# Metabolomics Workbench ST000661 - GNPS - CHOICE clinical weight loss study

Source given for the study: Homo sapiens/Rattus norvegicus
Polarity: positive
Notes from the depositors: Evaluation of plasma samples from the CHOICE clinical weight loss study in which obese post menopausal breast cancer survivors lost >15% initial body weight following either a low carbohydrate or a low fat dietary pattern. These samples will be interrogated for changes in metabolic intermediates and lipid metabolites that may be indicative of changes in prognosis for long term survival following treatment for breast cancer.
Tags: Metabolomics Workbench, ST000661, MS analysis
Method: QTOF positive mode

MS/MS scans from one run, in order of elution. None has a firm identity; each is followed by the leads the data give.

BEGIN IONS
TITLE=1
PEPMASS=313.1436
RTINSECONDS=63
313.1431 175 C19H21O4+ precursor
205.0858 248 C12H13O3+
149.0236 999 C8H5O3+
91.0561 873
END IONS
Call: [M+H]+ of C19H20O4; probably Benzyl butyl phthalate, CCCCOC(=O)c1ccccc1C(=O)OCc1ccccc1 or a near isomer. Confidence 0.84.
Chance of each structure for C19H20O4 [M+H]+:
  Benzyl butyl phthalate, CCCCOC(=O)c1ccccc1C(=O)OCc1ccccc1 0.84
  not listed 0.16

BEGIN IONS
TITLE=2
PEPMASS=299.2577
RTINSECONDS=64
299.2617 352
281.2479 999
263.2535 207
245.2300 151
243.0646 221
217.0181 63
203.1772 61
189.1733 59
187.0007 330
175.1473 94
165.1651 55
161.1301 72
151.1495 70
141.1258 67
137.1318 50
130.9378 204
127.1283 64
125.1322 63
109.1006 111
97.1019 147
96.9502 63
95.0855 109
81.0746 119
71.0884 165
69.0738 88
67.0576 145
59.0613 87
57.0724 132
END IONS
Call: Composition C18H35O3+; not identified further. A better scan would help confirm this.

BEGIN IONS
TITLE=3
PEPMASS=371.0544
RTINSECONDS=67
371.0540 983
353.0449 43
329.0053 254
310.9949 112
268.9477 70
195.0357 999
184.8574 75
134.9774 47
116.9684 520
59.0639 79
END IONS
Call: Likely metal adduct ion. Confidence 0.78.

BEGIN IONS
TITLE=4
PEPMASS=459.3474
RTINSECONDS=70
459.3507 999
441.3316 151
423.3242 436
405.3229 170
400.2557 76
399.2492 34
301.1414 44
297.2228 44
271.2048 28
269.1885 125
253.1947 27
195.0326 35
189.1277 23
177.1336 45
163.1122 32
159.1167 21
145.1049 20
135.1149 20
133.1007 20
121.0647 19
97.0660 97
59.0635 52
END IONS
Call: Composition C29H47O4+; not identified further.

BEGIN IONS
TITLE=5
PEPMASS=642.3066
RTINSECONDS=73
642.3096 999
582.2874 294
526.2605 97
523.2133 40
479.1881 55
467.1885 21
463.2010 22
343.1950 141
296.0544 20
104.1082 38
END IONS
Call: Neutral losses: C2H4O2 to 582.2874. Tentative formulas, best first: C38H44NO8+, score 0.28. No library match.

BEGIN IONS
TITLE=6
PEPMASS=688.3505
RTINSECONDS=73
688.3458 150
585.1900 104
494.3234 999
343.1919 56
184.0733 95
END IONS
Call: Tentative formulas, best first: C40H50NO9+, score 0.17. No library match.

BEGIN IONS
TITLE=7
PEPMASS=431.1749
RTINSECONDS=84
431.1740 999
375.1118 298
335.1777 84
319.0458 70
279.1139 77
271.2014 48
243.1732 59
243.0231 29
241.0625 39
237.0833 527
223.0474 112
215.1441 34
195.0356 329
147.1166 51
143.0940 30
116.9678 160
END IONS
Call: Neutral losses: C4H8 to 375.1118. By mass alone: 147.1166 C11H15+. Formula: undetermined. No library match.

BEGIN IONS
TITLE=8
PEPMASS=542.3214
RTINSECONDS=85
542.3232 999 C26H50NNaO7P+ precursor
486.1458 62
483.2488 535 C23H41NaO7P+
337.2758 25 C21H37O3+
223.0521 26
146.9821 29 C2H5NaO4P+
104.1085 52
END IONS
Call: Likely formula C26H50NO7P ([M+Na]+, ion C26H50NNaO7P+). Class: Glycerophospholipids. Confidence 0.93.

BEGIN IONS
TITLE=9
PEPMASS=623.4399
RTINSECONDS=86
623.4405 999 C31H64N2O8P+ precursor
621.2967 11
605.2853 14
563.2114 30
563.1184 10
539.3181 31
534.2910 30
526.3204 20
518.3244 37
507.2466 10
478.2787 9
478.2604 26
419.1835 9
240.1096 18
184.0741 33 C5H15NO4P+
162.9489 13
104.1078 193 C5H14NO+
END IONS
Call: Tentatively the lipid PC 23:1 (C31H60NO8P, [M+NH4]+). Confidence 0.51.

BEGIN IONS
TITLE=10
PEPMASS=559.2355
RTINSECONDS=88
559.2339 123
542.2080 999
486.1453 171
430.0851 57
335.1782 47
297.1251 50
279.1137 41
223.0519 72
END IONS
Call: Neutral losses: NH3 to 542.2080. Tentative formulas, best first: C34H31N4O4+, score 0.54. If C34H31N4O4+: main product ions: 542.2080 C34H28N3O4+, 486.1453 C30H20N3O4+, 297.1251 C17H17N2O3+, 279.1137 C17H15N2O2+, 223.0519 C13H7N2O2+. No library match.

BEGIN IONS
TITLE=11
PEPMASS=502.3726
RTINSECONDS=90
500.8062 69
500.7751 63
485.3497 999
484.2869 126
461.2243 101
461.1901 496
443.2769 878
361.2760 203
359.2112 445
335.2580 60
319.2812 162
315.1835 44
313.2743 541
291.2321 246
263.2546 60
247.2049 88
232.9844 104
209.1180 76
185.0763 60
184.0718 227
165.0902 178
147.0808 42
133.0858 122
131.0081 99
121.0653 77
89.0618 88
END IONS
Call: [M+NH4]+ of C27H48O7; best candidate, uncertain: CCCCCCCCCc1ccc(OCCOCCOCCOCCOCCOCCO)cc1.

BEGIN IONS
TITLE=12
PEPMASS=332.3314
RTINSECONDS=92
332.3322 999 C23H42N+ precursor
240.2686 143 C16H34N+
91.0558 116
58.0690 22
END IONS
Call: Tentatively dodecyl-[(4-ethylphenyl)methyl]-dimethylazanium, CCCCCCCCCCCC[N+](C)(C)Cc1ccc(CC)cc1 or a related isomer (C23H42N, [M]+). Class: Benzene and substituted derivatives. A better scan would help confirm this. Confidence 0.67.
Chance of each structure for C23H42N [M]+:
  dodecyl-[(4-ethylphenyl)methyl]-dimethylazanium, CCCCCCCCCCCC[N+](C)(C)Cc1ccc(CC)cc1 0.67
  not listed 0.33

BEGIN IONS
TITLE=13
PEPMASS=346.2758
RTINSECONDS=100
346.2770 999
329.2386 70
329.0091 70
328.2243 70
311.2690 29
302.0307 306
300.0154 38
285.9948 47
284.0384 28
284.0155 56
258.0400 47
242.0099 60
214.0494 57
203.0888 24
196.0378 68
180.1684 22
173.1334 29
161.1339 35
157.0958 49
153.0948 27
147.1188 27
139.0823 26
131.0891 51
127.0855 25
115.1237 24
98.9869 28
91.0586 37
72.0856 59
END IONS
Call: By mass alone: 173.1334 C13H17+, 115.1237 C6H15N2+. Formula: undetermined. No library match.

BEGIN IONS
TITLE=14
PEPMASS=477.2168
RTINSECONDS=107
477.2185 371 C22H39O7P2+ precursor
435.1710 999 C19H33O7P2+
417.1649 47
379.1090 140 C15H25O7P2+
229.0033 714 C5H11O6P2+
183.0417 318
165.0308 150 C5H10O4P+
147.0211 55 C5H8O3P+
117.0100 69
END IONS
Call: Tentative composition C22H39O7P2+. Confidence 0.74.

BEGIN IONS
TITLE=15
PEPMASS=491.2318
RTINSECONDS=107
491.2345 229 C23H41O7P2+ precursor
435.1717 999 C19H33O7P2+
379.1060 96 C15H25O7P2+
229.0025 490 C5H11O6P2+
183.0409 239
165.0320 128 C5H10O4P+
147.0196 43
117.0099 55
END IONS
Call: Tentative composition C23H41O7P2+. Confidence 0.59.

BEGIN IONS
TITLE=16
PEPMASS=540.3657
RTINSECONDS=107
540.3696 999 C26H55NO8P+ precursor
538.6583 62
522.3561 103 C26H53NO7P+
504.3507 33
499.2015 375
457.1558 103
339.2914 54 C21H39O3+
258.1125 26
184.0738 557 C5H15NO4P+
166.0615 45
125.0000 93 C2H6O4P+
104.1082 76
END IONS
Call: Tentative composition C26H55NO8P+. A better scan would help confirm this. Confidence 0.86.
Chance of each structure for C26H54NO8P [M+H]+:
  CCCCCCCCCCCCCCCCCC(=O)OCC(COP(=O)([O-])OCC[N+](C)(C)C)OO 0.09
  CCCCCCCCCCCCCCCCCC(=O)C(C[N+](C)(C)C)OP(=O)([O-])OCC(CO)OO 0.03
  not listed 0.88

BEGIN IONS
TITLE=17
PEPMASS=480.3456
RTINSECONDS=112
480.3463 999 C24H51NO6P+ precursor
478.8447 5
462.3011 25
427.3586 16
339.2909 108 C21H39O3+
308.2927 11
240.0984 38
184.0719 43
181.0262 30 C5H10O5P+
166.0620 19 C9H10O3+•
124.9993 31 C2H6O4P+
104.1082 36 C5H14NO+
86.0983 23
END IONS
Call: Likely formula C24H50NO6P ([M+H]+, ion C24H51NO6P+). Confidence 0.97.

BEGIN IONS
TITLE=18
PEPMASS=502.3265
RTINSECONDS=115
502.3277 999 C24H50NNaO6P+ precursor
459.2589 170
443.2845 56
443.2541 515 C21H41NaO6P+
339.2940 49
184.0714 66
END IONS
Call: Likely the lipid LPC O-16:1 (C24H50NO6P, [M+Na]+). This ion alone may not settle the call. Confidence 0.80.

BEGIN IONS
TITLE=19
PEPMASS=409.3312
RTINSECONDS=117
409.3321 999 C25H45O4+ precursor
391.3234 117 C25H43O3+
373.3133 82
335.2593 82 C21H35O3+
321.2467 95
307.2287 88 C19H31O3+
293.2116 98 C18H29O3+
279.1967 113 C17H27O3+
275.2018 39
265.1805 103 C16H25O3+
261.1849 58
251.1656 92 C15H23O3+
247.1686 63
237.1525 64
233.1543 44
219.1410 70
215.1424 44 C15H19O+
205.1223 79 C13H17O2+
201.1286 41 C14H17O+
191.1084 112
179.1079 118 C11H15O2+
177.0914 246 C11H13O2+
165.0914 262 C10H13O2+
163.0758 95 C10H11O2+
151.0759 224 C9H11O2+
85.1037 81
71.0885 96
57.0738 93
END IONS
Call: Tentative composition C25H45O4+. A better scan would help confirm this. Confidence 0.72.
